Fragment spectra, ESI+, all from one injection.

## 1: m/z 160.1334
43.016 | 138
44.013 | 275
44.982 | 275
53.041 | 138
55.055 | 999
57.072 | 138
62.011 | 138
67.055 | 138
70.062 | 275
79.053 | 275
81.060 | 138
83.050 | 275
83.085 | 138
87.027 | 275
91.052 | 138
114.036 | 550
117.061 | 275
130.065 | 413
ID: Fragments with one fitting formula: 83.085 C6H11+, 55.055 C4H7+. No confident formula. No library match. The spectrum may be mixed. Observed at 0.9 min.

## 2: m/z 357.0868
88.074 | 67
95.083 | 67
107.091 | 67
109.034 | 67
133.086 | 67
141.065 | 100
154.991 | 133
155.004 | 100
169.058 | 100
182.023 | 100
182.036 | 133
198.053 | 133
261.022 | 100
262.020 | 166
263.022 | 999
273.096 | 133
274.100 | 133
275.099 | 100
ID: Ion formula probably C16H18N2NaO4S+. The call may need more than this one scan. The spectrum may be mixed. Observed at 0.9 min.
Ranked candidates for C16H18N2O4S [M+Na]+: Penicillin G, CC1(C)SC2C(NC(=O)Cc3ccccc3)C(=O)N2C1C(=O)O, p=48%; benzylpenillic acid, CC1(C)SC2C(C(=O)O)N=C(Cc3ccccc3)N2C1C(=O)O, p=3%; COC1(N=Cc2ccccc2)C(=O)N2C(C(=O)O)C(C)(C)SC21, p=3%; something else, p=46%
Peaks: 275.099 C12H16N2NaO4+; 273.096 C16H17O2S+; 261.022 C13H9O4S+; 169.058 C5H10N2NaO3+

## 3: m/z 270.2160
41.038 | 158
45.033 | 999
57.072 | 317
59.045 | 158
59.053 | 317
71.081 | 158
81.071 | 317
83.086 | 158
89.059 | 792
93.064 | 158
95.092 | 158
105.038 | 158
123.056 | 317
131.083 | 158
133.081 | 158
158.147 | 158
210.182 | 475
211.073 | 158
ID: Fragments with one fitting formula: 89.059 C4H9O2+, 83.086 C6H11+, 45.033 C2H5O+, 41.038 C3H5+. Possible markers: 89.059 (polyethylene glycol unit). No confident formula. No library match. Observed at 0.9 min.

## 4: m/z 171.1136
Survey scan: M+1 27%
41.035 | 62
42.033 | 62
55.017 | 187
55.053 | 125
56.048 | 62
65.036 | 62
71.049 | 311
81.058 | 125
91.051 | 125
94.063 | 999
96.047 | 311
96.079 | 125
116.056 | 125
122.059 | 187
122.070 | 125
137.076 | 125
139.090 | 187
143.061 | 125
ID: Fragments with one fitting formula: 55.053 C4H7+, 55.017 C3H3O+. No confident formula. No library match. Observed at 1.0 min.

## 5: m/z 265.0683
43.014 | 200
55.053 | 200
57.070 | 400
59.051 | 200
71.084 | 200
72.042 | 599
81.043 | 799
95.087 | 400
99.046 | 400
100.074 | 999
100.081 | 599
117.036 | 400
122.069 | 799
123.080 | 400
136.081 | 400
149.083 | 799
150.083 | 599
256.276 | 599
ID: Ion formula C12H10N4NaO2+; adduct and structure open. This ion alone may not settle the call. The spectrum may be mixed. Observed at 1.0 min.

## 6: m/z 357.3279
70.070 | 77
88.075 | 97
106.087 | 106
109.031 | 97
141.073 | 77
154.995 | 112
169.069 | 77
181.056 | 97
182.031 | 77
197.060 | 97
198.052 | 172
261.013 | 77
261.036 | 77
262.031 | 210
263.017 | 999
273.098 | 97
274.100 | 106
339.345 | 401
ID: Fragments with one fitting formula: 106.087 C4H12NO2+, 88.075 C4H10NO+. No confident formula. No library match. Observed at 1.1 min.

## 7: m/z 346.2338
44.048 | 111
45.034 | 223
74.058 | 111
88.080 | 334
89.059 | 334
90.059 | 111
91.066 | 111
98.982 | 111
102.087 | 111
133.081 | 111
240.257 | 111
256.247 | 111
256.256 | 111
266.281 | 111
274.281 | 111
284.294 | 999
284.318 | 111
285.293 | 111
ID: Fragments with one fitting formula: 89.059 C4H9O2+, 45.034 C2H5O+. Possible markers: 89.059 (polyethylene glycol unit). No confident formula. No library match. The spectrum may be mixed. Observed at 1.1 min.

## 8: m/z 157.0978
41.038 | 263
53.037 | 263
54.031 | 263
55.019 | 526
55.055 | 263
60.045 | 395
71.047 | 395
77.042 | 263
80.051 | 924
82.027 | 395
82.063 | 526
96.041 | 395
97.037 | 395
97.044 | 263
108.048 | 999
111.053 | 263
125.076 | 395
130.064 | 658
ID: Fragments with one fitting formula: 80.051 C5H6N+, 60.045 C2H6NO+, 55.055 C4H7+, 55.019 C3H3O+, 41.038 C3H5+. No confident formula. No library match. The spectrum may be mixed. Observed at 1.1 min.

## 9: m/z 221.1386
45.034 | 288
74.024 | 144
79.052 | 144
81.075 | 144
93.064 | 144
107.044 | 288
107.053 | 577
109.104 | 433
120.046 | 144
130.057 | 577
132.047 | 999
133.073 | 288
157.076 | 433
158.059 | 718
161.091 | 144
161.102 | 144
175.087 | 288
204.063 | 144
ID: Ion formula probably C10H21O5+. This ion alone may not settle the call. Some main peaks are unassigned, so the spectrum may be mixed. The spectrum may be mixed. Observed at 1.2 min.

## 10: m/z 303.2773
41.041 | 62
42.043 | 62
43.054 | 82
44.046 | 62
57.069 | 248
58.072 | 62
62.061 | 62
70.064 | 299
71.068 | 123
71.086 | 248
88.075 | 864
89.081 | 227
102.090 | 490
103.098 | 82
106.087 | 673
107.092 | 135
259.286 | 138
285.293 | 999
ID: Fragments with one fitting formula: 106.087 C4H12NO2+, 103.098 C3H11N4+, 88.075 C4H10NO+, 71.086 C5H11+, 70.064 C4H8N+, 62.061 C2H8NO+, 57.069 C4H9+, 43.054 C3H7+. Possible markers: 70.064 (proline immonium). No confident formula. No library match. Observed at 1.2 min.

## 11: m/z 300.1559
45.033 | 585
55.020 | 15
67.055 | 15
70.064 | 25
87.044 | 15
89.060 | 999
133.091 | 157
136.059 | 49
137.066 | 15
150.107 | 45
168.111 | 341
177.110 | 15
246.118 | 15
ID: Fragments with one fitting formula: 89.060 C4H9O2+, 45.033 C2H5O+. Possible markers: 89.060 (polyethylene glycol unit). No confident formula. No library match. The spectrum may be mixed. Observed at 1.3 min.

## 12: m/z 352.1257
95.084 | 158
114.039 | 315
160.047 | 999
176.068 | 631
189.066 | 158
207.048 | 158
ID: Candidate ion formulas, none certain: C17H19N3NaO4+ 0.21. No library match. The spectrum may be mixed. Observed at 1.4 min.

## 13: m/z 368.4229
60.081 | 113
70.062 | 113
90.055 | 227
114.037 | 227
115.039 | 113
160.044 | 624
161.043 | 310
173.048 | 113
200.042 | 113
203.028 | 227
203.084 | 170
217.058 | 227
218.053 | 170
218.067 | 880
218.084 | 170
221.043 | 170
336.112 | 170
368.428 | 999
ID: Fragments with one fitting formula: 115.039 C5H7O3+, 90.055 C3H8NO2+, 60.081 C3H10N+. No confident formula. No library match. The spectrum may be mixed. Observed at 1.4 min.

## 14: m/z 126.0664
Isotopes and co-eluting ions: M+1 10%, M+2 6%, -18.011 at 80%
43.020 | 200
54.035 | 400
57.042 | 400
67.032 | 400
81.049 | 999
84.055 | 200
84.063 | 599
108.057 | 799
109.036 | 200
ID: Likely formula C5H7N3O ([M+H]+, ion C5H8N3O+). Some main peaks are unassigned, so the spectrum may be mixed. Observed at 1.4 min.

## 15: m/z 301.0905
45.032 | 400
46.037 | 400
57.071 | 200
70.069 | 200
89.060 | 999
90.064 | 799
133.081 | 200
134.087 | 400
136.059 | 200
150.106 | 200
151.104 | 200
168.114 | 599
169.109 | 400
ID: Fragments with one fitting formula: 89.060 C4H9O2+, 57.071 C4H9+, 45.032 C2H5O+. Possible markers: 89.060 (polyethylene glycol unit). No confident formula. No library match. The spectrum may be mixed. Observed at 1.4 min.

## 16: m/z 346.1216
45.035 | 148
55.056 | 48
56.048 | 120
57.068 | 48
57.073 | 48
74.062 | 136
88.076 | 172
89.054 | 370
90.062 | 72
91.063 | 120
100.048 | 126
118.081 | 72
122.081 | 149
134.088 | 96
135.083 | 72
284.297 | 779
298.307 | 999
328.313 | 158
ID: Fragments with one fitting formula: 122.081 C4H12NO3+, 88.076 C4H10NO+, 56.048 C3H6N+. No confident formula. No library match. The spectrum may be mixed. Observed at 1.4 min.

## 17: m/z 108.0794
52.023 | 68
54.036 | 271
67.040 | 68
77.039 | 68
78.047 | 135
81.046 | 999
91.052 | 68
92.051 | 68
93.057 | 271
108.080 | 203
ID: No confident formula. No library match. The spectrum may be mixed. Observed at 1.4 min.

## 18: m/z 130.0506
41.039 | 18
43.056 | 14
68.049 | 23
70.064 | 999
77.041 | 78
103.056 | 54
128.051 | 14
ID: Candidate ion formulas, none certain: C5H8NO3+ 0.33. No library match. Observed at 1.4 min.

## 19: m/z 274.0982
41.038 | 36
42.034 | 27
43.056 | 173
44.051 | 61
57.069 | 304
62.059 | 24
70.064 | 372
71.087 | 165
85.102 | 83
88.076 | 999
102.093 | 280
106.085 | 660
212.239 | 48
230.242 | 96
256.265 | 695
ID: Fragments with one fitting formula: 106.085 C4H12NO2+, 102.093 C5H12NO+, 88.076 C4H10NO+, 85.102 C6H13+, 70.064 C4H8N+, 57.069 C4H9+, 43.056 C3H7+. Possible markers: 70.064 (proline immonium). No confident formula. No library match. The spectrum may be mixed. Observed at 1.4 min.

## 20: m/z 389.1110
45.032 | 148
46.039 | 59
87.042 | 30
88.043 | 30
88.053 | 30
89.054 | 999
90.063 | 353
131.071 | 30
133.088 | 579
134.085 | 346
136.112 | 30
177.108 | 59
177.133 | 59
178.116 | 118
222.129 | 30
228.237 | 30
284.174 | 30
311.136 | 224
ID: Ion formula probably C17H22N2NaO5S+. This ion alone may not settle the call. Some main peaks are unassigned, so the spectrum may be mixed. The spectrum may be mixed. Observed at 1.4 min.

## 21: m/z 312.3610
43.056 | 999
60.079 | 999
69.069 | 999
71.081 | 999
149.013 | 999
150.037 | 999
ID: Ion formula probably C21H46N+. Observed at 1.5 min.

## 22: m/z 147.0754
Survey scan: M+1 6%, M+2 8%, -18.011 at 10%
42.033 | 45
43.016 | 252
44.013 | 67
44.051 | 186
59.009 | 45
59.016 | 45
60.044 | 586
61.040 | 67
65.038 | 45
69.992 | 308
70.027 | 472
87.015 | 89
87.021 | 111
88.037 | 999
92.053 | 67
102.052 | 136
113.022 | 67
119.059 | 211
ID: Likely formula C5H10N2O3 ([M+H]+, ion C5H11N2O3+). Observed at 1.5 min.
Peaks: 70.027 C3H4NO+; 69.992 C2NO2+; 60.044 C2H6NO+; 44.051 C2H6N+; 44.013 CH2NO+; 42.033 C2H4N+

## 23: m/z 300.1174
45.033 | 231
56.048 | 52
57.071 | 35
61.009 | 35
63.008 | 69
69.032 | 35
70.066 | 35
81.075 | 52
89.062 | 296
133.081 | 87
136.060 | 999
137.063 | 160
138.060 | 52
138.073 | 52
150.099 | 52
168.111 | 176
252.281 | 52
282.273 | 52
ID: Fragments with one fitting formula: 56.048 C3H6N+, 45.033 C2H5O+. No confident formula. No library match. Observed at 1.5 min.

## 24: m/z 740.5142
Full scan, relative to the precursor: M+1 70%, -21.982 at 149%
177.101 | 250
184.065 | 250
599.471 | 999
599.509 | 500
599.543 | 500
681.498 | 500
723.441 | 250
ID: Ion formula probably C41H75NO8P+. This scan alone may not settle the call. Observed at 1.5 min.
Peaks: 599.543 C40H71O3+; 599.471 C38H63O5+

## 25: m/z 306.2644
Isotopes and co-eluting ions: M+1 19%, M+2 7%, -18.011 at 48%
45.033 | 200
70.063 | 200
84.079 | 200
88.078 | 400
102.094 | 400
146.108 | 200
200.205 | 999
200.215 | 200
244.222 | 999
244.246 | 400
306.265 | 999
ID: Fragments with one fitting formula: 84.079 C5H10N+, 45.033 C2H5O+. Possible markers: 84.079 (lysine or pipecolate immonium). No confident formula. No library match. Observed at 1.5 min.

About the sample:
Species: Homo sapiens
Acquired on: ABI Sciex 6600 TripleTOF
Sample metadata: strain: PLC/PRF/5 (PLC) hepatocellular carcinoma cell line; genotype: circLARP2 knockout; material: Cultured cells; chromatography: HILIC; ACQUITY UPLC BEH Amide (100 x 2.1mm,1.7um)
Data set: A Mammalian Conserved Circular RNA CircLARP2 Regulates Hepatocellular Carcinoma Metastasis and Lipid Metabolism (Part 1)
